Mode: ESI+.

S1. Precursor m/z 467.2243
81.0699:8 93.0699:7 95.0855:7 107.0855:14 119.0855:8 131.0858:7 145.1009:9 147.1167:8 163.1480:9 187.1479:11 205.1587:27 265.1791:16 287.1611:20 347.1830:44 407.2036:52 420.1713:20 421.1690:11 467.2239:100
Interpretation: C22H36NaO9+; most likely C22H36O9 as [M+Na]+. No structure assigned. Retention 330 s.
Peak assignments: 467.2239 C22H36NaO9+ (precursor); 407.2036 C20H32NaO7+ (loss of C2H4O2); 347.1830 C18H28NaO5+; 287.1611 C16H24NaO3+; 265.1791 C16H25O3+; 205.1587 C14H21O+; 187.1479 C14H19+; 163.1480 C12H19+; 147.1167 C11H15+; 145.1009 C11H13+; 131.0858 C10H11+; 119.0855 C9H11+; 107.0855 C8H11+; 95.0855 C7H11+; 93.0699 C7H9+; 81.0699 C6H9+

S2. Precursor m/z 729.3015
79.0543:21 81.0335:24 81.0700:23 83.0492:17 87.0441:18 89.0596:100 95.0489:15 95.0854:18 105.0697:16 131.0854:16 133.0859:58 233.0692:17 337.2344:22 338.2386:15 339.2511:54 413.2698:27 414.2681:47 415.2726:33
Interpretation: Small ions: 131.0854 C10H11+, 105.0697 C8H9+, 95.0854 C7H11+, 89.0596 C4H9O2+, 87.0441 C4H7O2+, 83.0492 C5H7O+, 81.0700 C6H9+, 79.0543 C6H7+. Commonly read as 89.0596 (polyethylene glycol unit), though other structures fit. Ranked ion formulas (unconfirmed): C40H45N2O11+, score 0.11. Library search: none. Retention 322 s.

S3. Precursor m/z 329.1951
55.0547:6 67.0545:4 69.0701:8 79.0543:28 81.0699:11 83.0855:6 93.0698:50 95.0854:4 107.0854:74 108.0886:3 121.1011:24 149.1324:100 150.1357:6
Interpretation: C17H29O6+; most likely C17H28O6 as [M+H]+. No structure assigned. Retention 328 s.
Peak assignments: 149.1324 C11H17+; 107.0854 C8H11+; 95.0854 C7H11+; 93.0698 C7H9+; 83.0855 C6H11+; 81.0699 C6H9+; 79.0543 C6H7+; 69.0701 C5H9+; 55.0547 C4H7+

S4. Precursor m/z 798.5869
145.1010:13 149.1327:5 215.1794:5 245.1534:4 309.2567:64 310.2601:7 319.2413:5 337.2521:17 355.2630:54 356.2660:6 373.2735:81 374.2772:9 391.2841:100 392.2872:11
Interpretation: Likely 12-Ketolithocholic acid, CC(CCC(=O)O)C1CCC2C3CCC4CC(O)CCC4(C)C3CC(=O)C12C or a close isomer (C24H38O4, [2M+NH4]+). Likely class: Steroids and steroid derivatives. This ion alone may not settle the call. Retention 323 s.
Peak assignments: 391.2841 C24H39O4+; 373.2735 C24H37O3+; 355.2630 C24H35O2+; 337.2521 C24H33O+; 319.2413 C24H31+; 309.2567 C23H33+; 215.1794 C16H23+; 149.1327 C11H17+; 145.1010 C11H13+

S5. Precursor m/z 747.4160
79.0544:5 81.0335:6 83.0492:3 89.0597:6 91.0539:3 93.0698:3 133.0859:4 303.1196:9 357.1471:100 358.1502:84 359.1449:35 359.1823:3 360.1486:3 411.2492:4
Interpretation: Small ions: 89.0597 C4H9O2+, 81.0335 C5H5O+, 79.0544 C6H7+. No formula scored well. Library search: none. Retention 326 s.

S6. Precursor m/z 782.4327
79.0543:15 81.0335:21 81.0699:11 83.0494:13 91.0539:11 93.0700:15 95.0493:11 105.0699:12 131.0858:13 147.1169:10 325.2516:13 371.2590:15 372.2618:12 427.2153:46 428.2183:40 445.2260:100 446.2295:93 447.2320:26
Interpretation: Small ions: 147.1169 C11H15+, 131.0858 C10H11+, 105.0699 C8H9+, 95.0493 C6H7O+, 93.0700 C7H9+, 91.0539 C7H7+, 83.0494 C5H7O+, 81.0699 C6H9+, 81.0335 C5H5O+, 79.0543 C6H7+. No formula scored well. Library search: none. Retention 325 s.

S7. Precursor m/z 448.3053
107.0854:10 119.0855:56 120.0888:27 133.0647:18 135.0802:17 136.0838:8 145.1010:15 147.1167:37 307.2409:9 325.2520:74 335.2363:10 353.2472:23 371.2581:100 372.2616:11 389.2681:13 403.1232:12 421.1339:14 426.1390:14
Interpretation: C26H42NO5+; most likely C26H38O5 as [M+NH4]+. No structure assigned. A better scan would help confirm this. Retention 328 s.
Peak assignments: 389.2681 C24H37O4+ (loss of C2H5NO); 371.2581 C24H35O3+ (loss of C2H7NO2); 353.2472 C24H33O2+ (loss of C2H9NO3); 335.2363 C24H31O+; 325.2520 C23H33O+; 307.2409 C23H31+; 147.1167 C11H15+; 145.1010 C11H13+; 135.0802 C9H11O+; 133.0647 C9H9O+; 119.0855 C9H11+; 107.0854 C8H11+

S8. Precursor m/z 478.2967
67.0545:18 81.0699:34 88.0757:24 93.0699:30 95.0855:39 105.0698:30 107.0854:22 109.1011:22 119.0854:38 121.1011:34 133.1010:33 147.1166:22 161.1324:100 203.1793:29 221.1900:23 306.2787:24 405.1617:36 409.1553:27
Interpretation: Small ions: 161.1324 C12H17+, 147.1166 C11H15+, 119.0854 C9H11+, 109.1011 C8H13+, 107.0854 C8H11+, 105.0698 C8H9+, 95.0855 C7H11+, 93.0699 C7H9+, 88.0757 C4H10NO+, 81.0699 C6H9+, 67.0545 C5H7+. Ranked ion formulas (unconfirmed): C27H44NO4S+, score 0.25. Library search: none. Retention 322 s.

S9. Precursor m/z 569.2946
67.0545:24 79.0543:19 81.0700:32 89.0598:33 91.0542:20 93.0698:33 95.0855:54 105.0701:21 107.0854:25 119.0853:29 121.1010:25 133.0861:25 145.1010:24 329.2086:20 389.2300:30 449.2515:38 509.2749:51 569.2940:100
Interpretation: Neutral losses: C2H4O2 to 509.2749, C6H12O6 to 389.2300. Ranked ion formulas (unconfirmed): C29H45O11+, score 0.76. If C29H45O11+: assigned ions: 509.2749 C27H41O9+, 449.2515 C25H37O7+, 389.2300 C23H33O5+, 145.1010 C11H13+, 119.0853 C9H11+, 107.0854 C8H11+, 105.0701 C8H9+, 95.0855 C7H11+, 93.0698 C7H9+, 91.0542 C7H7+, 89.0598 C4H9O2+, 81.0700 C6H9+, 79.0543 C6H7+, 67.0545 C5H7+. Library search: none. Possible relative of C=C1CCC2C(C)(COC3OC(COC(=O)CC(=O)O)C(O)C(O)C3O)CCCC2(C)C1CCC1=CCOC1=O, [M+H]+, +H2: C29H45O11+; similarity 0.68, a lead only. Retention 332 s.

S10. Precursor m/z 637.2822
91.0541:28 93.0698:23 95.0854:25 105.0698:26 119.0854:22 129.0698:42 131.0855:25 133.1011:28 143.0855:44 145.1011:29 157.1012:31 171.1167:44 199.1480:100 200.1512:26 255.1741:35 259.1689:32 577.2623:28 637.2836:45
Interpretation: Ion formula probably C30H46NaO13+. Retention 330 s.
Peak assignments: 637.2836 C30H46NaO13+ (precursor); 577.2623 C28H42NaO11+ (loss of C2H4O2); 259.1689 C17H23O2+; 255.1741 C18H23O+; 199.1480 C15H19+; 171.1167 C13H15+; 157.1012 C12H13+; 145.1011 C11H13+; 143.0855 C11H11+; 131.0855 C10H11+; 129.0698 C10H9+; 119.0854 C9H11+; 105.0698 C8H9+; 95.0854 C7H11+; 93.0698 C7H9+; 91.0541 C7H7+

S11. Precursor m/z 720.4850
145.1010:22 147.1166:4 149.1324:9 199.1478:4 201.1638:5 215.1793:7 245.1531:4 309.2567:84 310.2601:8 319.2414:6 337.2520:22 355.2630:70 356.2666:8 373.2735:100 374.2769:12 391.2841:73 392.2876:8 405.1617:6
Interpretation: Small ions: 149.1324 C11H17+, 145.1010 C11H13+. No formula scored well. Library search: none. Retention 323 s.

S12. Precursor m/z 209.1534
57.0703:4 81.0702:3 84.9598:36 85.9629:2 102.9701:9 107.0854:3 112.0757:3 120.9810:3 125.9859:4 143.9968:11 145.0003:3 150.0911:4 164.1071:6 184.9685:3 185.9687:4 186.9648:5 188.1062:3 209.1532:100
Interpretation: Ion formula probably C13H21O2+. Retention 334 s.

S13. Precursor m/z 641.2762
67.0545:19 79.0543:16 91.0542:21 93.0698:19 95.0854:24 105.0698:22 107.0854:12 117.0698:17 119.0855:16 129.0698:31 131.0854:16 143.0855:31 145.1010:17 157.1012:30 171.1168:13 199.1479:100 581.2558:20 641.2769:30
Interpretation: Neutral losses: C2H4O2 to 581.2558. Small ions: 171.1168 C13H15+, 157.1012 C12H13+, 145.1010 C11H13+, 143.0855 C11H11+, 131.0854 C10H11+, 129.0698 C10H9+, 119.0855 C9H11+, 117.0698 C9H9+, 107.0854 C8H11+, 105.0698 C8H9+, 95.0854 C7H11+, 93.0698 C7H9+, 91.0542 C7H7+, 79.0543 C6H7+, 67.0545 C5H7+. Commonly read as 91.0542 (benzyl or tropylium), though other structures fit. Ranked ion formulas (unconfirmed): C26H45N2O16+, score 0.46; C31H45O14+, score 0.15. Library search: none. Retention 333 s.

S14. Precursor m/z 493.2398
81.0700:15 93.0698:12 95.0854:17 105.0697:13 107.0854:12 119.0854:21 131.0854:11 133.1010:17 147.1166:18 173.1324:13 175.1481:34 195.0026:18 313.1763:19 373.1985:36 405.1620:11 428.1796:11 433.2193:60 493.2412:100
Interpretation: C24H38NaO9+; most likely C24H38O9 as [M+Na]+. No structure assigned. Retention 330 s.
Peak assignments: 493.2412 C24H38NaO9+ (precursor); 433.2193 C22H34NaO7+ (loss of C2H4O2); 373.1985 C20H30NaO5+; 313.1763 C18H26NaO3+; 175.1481 C13H19+; 173.1324 C13H17+; 147.1166 C11H15+; 131.0854 C10H11+; 119.0854 C9H11+; 107.0854 C8H11+; 105.0697 C8H9+; 95.0854 C7H11+; 93.0698 C7H9+; 81.0700 C6H9+

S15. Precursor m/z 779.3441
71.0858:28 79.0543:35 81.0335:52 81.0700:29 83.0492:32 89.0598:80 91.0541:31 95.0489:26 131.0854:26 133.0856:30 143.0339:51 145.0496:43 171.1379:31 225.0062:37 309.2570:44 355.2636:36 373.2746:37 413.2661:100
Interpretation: Small ions: 131.0854 C10H11+, 91.0541 C7H7+, 89.0598 C4H9O2+, 83.0492 C5H7O+, 81.0700 C6H9+, 81.0335 C5H5O+, 79.0543 C6H7+, 71.0858 C5H11+. Commonly read as 91.0541 (benzyl or tropylium), 89.0598 (polyethylene glycol unit), though other structures fit. No formula scored well. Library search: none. Retention 322 s.

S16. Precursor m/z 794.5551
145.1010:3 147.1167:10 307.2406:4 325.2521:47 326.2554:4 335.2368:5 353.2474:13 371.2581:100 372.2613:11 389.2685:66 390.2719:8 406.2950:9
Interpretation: C48H76NO8+; most likely C24H36O4 as [2M+NH4]+. No structure assigned. This ion alone may not settle the call. Retention 327 s.
Peak assignments: 406.2950 C24H40NO4+; 389.2685 C24H37O4+; 371.2581 C24H35O3+; 353.2474 C24H33O2+; 335.2368 C24H31O+; 325.2521 C23H33O+; 147.1167 C11H15+

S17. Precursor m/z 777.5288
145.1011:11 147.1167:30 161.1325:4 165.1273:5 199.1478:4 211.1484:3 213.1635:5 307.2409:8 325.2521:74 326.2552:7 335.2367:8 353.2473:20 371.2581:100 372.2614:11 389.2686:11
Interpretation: Ion formula probably C48H73O8+. Retention 327 s.
Peak assignments: 389.2686 C24H37O4+; 371.2581 C24H35O3+; 353.2473 C24H33O2+; 335.2367 C24H31O+; 325.2521 C23H33O+; 307.2409 C23H31+; 213.1635 C16H21+; 165.1273 C11H17O+; 161.1325 C12H17+; 147.1167 C11H15+; 145.1011 C11H13+

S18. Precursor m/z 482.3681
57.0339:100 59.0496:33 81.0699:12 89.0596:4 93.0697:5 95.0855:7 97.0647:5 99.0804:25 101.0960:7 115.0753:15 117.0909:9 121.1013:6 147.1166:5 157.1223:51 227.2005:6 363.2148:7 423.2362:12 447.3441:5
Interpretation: C24H52NO8+; most likely C24H48O8 as [M+NH4]+. No structure assigned. Retention 331 s.
Peak assignments: 227.2005 C14H27O2+; 157.1223 C9H17O2+; 147.1166 C11H15+; 117.0909 C6H13O2+; 115.0753 C6H11O2+; 101.0960 C6H13O+; 99.0804 C6H11O+; 97.0647 C6H9O+; 95.0855 C7H11+; 93.0697 C7H9+; 89.0596 C4H9O2+; 81.0699 C6H9+; 59.0496 C3H7O+; 57.0339 C3H5O+
Ranked candidates for C24H48O8 [M+NH4]+: C=CCOCC(C)OCC(C)OCC(C)OCC(C)OCC(C)OCC(C)OCC(C)O (in silico) 0.10; 1,5,9,13,17,21,25,29-octaoxacyclodotriacontane, C1COCCCOCCCOCCCOCCCOCCCOCCCOCCCOC1 0.08; other 0.82

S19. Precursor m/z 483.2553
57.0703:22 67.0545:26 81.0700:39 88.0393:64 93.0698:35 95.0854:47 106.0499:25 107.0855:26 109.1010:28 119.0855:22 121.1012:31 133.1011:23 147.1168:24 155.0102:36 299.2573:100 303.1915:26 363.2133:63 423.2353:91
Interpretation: Neutral losses: C2H4O2 to 423.2353, C6H12O6 to 303.1915. Small ions: 147.1168 C11H15+, 119.0855 C9H11+, 109.1010 C8H13+, 107.0855 C8H11+, 106.0499 C3H8NO3+, 95.0854 C7H11+, 93.0698 C7H9+, 88.0393 C3H6NO2+, 81.0700 C6H9+, 67.0545 C5H7+, 57.0703 C4H9+. Ranked ion formulas (unconfirmed): C20H39N2O11+, score 0.26. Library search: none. Retention 335 s.

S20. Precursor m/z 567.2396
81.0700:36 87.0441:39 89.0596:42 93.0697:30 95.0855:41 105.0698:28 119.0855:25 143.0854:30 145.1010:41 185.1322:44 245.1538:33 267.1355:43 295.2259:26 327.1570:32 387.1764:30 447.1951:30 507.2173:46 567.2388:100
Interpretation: Ion formula probably C26H40NaO12+. Retention 331 s.
Peak assignments: 567.2388 C26H40NaO12+ (precursor); 507.2173 C24H36NaO10+ (loss of C2H4O2); 387.1764 C20H28NaO6+; 327.1570 C18H24NaO4+; 295.2259 C18H31O3+; 267.1355 C16H20NaO2+; 245.1538 C16H21O2+; 185.1322 C14H17+; 145.1010 C11H13+; 143.0854 C11H11+; 119.0855 C9H11+; 105.0698 C8H9+; 95.0855 C7H11+; 93.0697 C7H9+; 89.0596 C4H9O2+; 87.0441 C4H7O2+; 81.0700 C6H9+

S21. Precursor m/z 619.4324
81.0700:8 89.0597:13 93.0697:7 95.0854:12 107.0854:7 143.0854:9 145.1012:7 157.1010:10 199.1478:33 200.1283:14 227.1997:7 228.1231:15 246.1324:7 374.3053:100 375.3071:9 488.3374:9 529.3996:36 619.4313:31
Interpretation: Small ions: 157.1010 C12H13+, 145.1012 C11H13+, 143.0854 C11H11+, 107.0854 C8H11+, 95.0854 C7H11+, 93.0697 C7H9+, 89.0597 C4H9O2+, 81.0700 C6H9+. Ranked ion formulas (unconfirmed): C35H59N2O7+, score 0.27. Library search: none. Retention 332 s.

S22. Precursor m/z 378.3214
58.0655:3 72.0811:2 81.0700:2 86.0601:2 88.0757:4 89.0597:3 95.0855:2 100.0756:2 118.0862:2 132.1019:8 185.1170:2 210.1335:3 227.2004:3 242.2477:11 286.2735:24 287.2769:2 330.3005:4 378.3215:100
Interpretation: C20H44NO5+; most likely C20H44NO5 as [M]+. No structure assigned. Retention 335 s.
Peak assignments: 378.3215 C20H44NO5+ (precursor); 330.3005 C19H40NO3+ (loss of CH4O2); 286.2735 C17H36NO2+ (loss of C3H8O3); 242.2477 C15H32NO+; 210.1335 C8H20NO5+; 185.1170 C10H17O3+; 132.1019 C6H14NO2+; 118.0862 C5H12NO2+; 100.0756 C5H10NO+; 95.0855 C7H11+; 88.0757 C4H10NO+; 86.0601 C4H8NO+; 81.0700 C6H9+; 72.0811 C4H10N+; 58.0655 C3H8N+
Ranked candidates for C20H44NO5 [M]+: CCCCCCCCCCCC[N+](CCO)(CC(O)CO)CC(O)CO (in silico) 0.16; other 0.84

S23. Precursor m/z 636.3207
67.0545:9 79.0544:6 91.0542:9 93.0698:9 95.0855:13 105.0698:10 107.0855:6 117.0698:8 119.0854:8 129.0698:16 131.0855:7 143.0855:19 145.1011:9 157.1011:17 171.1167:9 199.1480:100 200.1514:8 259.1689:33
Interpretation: Ranked ion formulas (unconfirmed): C29H50NO14+, score 0.55. If C29H50NO14+: assigned ions: 259.1689 C17H23O2+, 199.1480 C15H19+, 171.1167 C13H15+, 157.1011 C12H13+, 145.1011 C11H13+, 143.0855 C11H11+, 131.0855 C10H11+, 129.0698 C10H9+, 119.0854 C9H11+, 117.0698 C9H9+, 107.0855 C8H11+, 105.0698 C8H9+, 95.0855 C7H11+, 93.0698 C7H9+, 91.0542 C7H7+, 79.0544 C6H7+, 67.0545 C5H7+. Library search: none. Retention 333 s.

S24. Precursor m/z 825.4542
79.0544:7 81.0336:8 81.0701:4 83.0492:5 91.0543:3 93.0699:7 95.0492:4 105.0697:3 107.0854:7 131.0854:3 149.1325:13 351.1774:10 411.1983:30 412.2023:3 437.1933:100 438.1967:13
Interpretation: Small ions: 149.1325 C11H17+, 107.0854 C8H11+, 93.0699 C7H9+, 81.0336 C5H5O+, 79.0544 C6H7+. No formula scored well. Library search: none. Retention 328 s.

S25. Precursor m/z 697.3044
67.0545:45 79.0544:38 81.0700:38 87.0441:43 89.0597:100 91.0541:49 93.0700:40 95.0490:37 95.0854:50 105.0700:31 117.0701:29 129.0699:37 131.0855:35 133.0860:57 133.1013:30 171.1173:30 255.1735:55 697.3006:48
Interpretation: Ranked ion formulas (unconfirmed): C34H49O15+, score 0.71; C27H54O18P+, score 0.16; C29H49N2O17+, score 0.08. If right, neutral C34H48O15, [M+H]+. If C34H49O15+: fragment formulas: 255.1735 C18H23O+, 171.1173 C13H15+, 131.0855 C10H11+, 129.0699 C10H9+, 117.0701 C9H9+, 105.0700 C8H9+, 95.0854 C7H11+, 95.0490 C6H7O+, 93.0700 C7H9+, 91.0541 C7H7+, 89.0597 C4H9O2+, 87.0441 C4H7O2+, 81.0700 C6H9+, 79.0544 C6H7+, 67.0545 C5H7+. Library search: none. Retention 333 s.

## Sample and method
Source: Homo sapiens
MS platform: Q Exactive
Study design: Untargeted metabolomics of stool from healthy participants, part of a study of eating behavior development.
Extract: ethanol-water (9:1)
Method: C18 RP-UHPLC, Q Exactive, positive mode
Clinical group: healthy
Material: stool
Study: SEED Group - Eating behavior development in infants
